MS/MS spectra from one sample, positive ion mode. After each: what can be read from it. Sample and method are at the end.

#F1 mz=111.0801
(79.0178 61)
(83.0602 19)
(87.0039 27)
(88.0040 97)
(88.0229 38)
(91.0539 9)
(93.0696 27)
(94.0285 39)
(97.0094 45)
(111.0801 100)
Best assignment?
Ion formula C7H11O+; adduct and structure open. May be an in-source fragment. Much of the strong signal is not assigned to this ion. RT = 205 s

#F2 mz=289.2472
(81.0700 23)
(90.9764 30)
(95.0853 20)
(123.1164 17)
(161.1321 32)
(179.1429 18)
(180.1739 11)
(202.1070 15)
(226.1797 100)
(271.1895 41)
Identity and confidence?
Low-mass fragments fit 81.0700 C6H9+. RT = 206 s

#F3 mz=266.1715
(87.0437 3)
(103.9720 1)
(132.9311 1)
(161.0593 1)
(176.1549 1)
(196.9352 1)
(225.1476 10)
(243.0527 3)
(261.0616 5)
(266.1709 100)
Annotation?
Ion formula C13H25NNaO3+; adduct and structure open. This ion alone may not settle the call. RT = 206 s

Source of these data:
Organism or sample type: Homo sapiens
Instrument: Q Exactive
Study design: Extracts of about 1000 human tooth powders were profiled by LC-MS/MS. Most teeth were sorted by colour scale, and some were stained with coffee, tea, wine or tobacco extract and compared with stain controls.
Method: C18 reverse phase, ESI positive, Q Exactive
Clinical group: no disease reported
Extract: methanol-water (1:1)
Material: tooth powder
Dataset: phase2 1000 teeth
Keywords: Teeth, Stains
Repository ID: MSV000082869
